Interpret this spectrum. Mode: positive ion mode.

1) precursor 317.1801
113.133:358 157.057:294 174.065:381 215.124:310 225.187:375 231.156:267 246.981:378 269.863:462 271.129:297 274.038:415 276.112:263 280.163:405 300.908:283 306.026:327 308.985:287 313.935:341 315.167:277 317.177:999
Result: Small ions: 113.133 C8H17+. No formula scored well. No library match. RT 337 s.

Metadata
Species: Homo sapiens
Mass spectrometer: maXis
Preparation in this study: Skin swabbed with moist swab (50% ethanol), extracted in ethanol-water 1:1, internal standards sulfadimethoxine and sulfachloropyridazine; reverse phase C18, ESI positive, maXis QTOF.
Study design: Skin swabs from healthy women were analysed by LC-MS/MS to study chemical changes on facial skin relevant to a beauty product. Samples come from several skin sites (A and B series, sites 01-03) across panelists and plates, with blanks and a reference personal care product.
This injection: method: C18 reverse phase, ESI positive, maXis; material: facial skin swab; clinical group: healthy; extract: ethanol-water 1:1
Dataset: Shiseido skin samples
Repository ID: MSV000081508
